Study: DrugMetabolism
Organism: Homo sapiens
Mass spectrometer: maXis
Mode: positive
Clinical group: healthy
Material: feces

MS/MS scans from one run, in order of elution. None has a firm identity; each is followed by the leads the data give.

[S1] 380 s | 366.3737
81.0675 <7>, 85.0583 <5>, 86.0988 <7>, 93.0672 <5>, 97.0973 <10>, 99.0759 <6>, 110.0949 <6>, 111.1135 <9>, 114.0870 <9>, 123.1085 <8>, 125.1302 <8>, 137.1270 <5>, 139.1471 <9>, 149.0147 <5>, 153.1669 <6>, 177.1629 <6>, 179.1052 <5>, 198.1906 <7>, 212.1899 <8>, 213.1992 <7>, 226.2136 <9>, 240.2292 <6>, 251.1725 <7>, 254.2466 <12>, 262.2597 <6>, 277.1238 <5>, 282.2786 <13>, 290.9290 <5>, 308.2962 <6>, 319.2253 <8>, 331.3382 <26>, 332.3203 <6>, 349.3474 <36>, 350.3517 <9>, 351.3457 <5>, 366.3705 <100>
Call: Losses from the precursor: NH3 to 349.3474, H2O + NH3 to 331.3382. Probably FA 24:1 amide, C24H47NO, as [M+H]+.

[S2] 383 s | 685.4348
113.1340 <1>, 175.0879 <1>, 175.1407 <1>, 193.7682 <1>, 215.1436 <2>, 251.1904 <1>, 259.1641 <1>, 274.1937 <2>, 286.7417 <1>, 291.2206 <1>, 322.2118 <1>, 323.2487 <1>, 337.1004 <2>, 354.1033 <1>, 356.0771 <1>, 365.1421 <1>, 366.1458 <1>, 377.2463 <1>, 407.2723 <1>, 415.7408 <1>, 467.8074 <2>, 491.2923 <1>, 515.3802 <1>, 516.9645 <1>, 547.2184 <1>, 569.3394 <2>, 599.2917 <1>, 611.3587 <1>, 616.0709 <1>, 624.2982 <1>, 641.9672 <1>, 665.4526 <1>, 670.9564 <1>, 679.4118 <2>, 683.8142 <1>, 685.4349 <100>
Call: The ion is C42H63NaO4P+. Another ion of the same compound would help confirm this.

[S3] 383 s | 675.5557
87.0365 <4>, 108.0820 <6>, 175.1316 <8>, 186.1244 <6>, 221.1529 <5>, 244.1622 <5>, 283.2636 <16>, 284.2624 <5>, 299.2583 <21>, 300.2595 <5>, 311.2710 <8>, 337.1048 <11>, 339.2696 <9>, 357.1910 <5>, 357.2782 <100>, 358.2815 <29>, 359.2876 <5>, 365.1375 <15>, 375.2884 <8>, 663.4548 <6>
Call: Likely formula C42H74O6 ([M+H]+, ion C42H75O6+).
Chance of each structure for C42H74O6 [M+H]+: CCCCCCC(O)CCCCCCCCCCC(=O)OC1CCC2(C)C(CCC3C2CC(O)C2(C)C(C(C)CCC(=O)O)CCC32)C1 (in silico) (9%); CCCCCCC(O)CCCCCCCCCCC(=O)OC1CCC2(C)C(C1)CC(O)C1C2CCC2(C)C(C(C)CCC(=O)O)CCC12 (in silico) (6%); CCCCCCC(CCCCCCCCCCC(=O)O)OC(=O)CCC(C)C1CCC2C3CCC4CC(O)CCC4(C)C3CC(O)C12C (in silico) (3%); none of these (82%)

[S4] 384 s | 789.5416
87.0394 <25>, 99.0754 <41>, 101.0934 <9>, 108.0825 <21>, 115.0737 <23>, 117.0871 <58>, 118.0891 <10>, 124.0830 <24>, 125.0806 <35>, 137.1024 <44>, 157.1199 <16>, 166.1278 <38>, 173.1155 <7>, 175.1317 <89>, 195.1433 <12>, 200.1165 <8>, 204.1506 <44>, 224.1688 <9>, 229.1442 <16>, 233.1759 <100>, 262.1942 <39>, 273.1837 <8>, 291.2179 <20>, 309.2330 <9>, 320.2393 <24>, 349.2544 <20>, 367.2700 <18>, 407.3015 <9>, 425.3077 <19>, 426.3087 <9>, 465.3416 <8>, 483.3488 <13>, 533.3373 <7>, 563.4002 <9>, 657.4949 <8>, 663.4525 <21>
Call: Ion formula probably C46H78O8P+. Another ion of the same compound would help confirm this.

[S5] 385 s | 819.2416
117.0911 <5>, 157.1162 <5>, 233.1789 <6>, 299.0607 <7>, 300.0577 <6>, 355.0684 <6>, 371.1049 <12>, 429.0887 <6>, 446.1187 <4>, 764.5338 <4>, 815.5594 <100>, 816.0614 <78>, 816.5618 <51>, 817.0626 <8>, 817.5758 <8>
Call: Likely siloxane background ion. A better scan would help confirm this.

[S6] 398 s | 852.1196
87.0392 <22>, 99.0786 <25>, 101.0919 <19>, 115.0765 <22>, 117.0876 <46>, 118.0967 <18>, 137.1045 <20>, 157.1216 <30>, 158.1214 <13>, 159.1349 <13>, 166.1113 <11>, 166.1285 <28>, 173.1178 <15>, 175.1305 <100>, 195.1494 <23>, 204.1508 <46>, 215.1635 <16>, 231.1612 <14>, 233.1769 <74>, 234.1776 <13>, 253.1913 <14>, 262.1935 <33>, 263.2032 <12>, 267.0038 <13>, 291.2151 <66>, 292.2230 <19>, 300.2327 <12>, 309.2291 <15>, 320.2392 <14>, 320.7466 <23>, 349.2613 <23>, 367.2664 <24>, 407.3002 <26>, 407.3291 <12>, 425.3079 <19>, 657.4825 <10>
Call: Low-mass fragments fit 118.0967 C4H12N3O+, 115.0765 C6H11O2+.

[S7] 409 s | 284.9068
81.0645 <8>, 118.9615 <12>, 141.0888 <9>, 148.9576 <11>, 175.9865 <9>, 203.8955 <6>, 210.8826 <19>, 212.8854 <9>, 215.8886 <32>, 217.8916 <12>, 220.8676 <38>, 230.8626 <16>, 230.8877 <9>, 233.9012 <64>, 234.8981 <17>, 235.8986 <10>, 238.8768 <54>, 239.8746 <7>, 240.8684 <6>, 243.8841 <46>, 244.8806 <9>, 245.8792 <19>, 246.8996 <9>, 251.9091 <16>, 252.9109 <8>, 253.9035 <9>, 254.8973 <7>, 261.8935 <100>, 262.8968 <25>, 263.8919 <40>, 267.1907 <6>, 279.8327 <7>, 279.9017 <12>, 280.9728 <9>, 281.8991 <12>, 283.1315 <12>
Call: Likely inorganic or metal-containing ion. A better scan would help confirm this.

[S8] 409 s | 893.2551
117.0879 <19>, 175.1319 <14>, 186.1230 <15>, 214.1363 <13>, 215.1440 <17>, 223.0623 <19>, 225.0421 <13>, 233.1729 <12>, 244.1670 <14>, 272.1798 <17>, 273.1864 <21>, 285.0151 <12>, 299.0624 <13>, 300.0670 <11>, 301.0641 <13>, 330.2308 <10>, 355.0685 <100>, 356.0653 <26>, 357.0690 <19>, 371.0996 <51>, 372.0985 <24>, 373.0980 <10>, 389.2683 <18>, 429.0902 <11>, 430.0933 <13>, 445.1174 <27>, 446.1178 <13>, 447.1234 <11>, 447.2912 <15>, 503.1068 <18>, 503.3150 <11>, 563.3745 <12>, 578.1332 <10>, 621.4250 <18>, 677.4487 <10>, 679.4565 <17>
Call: Likely siloxane background ion. A better scan would help confirm this.

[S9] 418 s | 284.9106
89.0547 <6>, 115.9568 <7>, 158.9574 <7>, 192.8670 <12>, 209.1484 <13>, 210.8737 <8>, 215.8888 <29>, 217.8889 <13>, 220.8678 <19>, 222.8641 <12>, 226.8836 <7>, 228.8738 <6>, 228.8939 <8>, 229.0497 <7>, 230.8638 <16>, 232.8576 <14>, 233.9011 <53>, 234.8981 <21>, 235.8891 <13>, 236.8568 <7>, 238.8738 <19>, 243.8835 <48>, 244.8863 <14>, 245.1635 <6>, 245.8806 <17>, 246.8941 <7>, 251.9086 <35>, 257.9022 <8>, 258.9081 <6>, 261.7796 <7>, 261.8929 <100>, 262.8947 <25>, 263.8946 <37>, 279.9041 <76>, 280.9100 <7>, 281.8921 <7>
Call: Likely inorganic or metal-containing ion. A better scan would help confirm this.

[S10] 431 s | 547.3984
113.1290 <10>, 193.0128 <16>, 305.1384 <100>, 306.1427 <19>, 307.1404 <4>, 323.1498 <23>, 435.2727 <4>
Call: Likely formula C33H54O6 ([M+H]+, ion C33H55O6+). Class: Benzene and substituted derivatives.
Chance of each structure for C33H54O6 [M+H]+: Tris(2-ethylhexyl)trimellitate, CCCCC(CC)COC(=O)c1ccc(C(=O)OCC(CC)CCCC)c(C(=O)OCC(CC)CCCC)c1 (30%); trioctyl benzene-1,2,4-tricarboxylate, CCCCCCCCOC(=O)c1ccc(C(=O)OCCCCCCCC)c(C(=O)OCCCCCCCC)c1 (14%); tris(6-methylheptyl) benzene-1,2,4-tricarboxylate, CC(C)CCCCCOC(=O)c1ccc(C(=O)OCCCCCC(C)C)c(C(=O)OCCCCCC(C)C)c1 (9%); trioctan-2-yl benzene-1,2,4-tricarboxylate, CCCCCCC(C)OC(=O)c1ccc(C(=O)OC(C)CCCCCC)c(C(=O)OC(C)CCCCCC)c1 (4%); none of these (43%)

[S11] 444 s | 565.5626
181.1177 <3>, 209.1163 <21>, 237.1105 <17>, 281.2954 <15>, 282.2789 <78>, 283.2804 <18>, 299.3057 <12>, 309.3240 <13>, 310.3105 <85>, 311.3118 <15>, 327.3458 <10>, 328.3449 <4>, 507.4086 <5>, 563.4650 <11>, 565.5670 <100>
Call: Likely N-[2-(hexadecanoylamino)ethyl]octadecanamide, CCCCCCCCCCCCCCCCCC(=O)NCCNC(=O)CCCCCCCCCCCCCCC or a close isomer (C36H72N2O2, [M+H]+). Class: Fatty Acyls.
Chance of each structure for C36H72N2O2 [M+H]+: N-[2-(hexadecanoylamino)ethyl]octadecanamide, CCCCCCCCCCCCCCCCCC(=O)NCCNC(=O)CCCCCCCCCCCCCCC (77%); none of these (23%)

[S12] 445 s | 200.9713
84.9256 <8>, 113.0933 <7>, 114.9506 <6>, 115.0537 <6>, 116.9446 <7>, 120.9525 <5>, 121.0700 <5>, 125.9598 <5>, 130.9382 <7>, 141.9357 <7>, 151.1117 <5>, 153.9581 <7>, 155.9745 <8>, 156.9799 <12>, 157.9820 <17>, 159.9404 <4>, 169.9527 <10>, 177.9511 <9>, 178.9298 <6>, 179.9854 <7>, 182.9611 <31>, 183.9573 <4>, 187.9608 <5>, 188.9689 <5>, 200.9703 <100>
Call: Likely inorganic or metal-containing ion. A better scan would help confirm this.

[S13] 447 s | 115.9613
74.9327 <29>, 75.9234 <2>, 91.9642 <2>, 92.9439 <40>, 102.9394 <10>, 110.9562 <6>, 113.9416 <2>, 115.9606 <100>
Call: Likely inorganic or metal-containing ion.

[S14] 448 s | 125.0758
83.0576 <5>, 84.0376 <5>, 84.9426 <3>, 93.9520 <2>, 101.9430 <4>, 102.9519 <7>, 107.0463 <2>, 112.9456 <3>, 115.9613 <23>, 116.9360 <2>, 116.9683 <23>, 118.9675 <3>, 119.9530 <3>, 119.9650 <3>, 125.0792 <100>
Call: Likely inorganic or metal-containing ion.

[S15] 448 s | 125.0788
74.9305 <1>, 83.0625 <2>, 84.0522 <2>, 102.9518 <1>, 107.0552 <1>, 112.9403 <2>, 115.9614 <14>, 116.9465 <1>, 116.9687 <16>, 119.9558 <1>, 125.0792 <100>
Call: Likely inorganic or metal-containing ion.

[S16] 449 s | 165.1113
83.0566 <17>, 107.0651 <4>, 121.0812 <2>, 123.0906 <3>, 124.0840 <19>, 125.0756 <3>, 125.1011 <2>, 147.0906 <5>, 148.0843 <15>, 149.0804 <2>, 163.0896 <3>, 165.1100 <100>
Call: Losses from the precursor: NH3 to 148.0843. Ion formula probably C6H14N4Na+. The call may need more than this one scan.
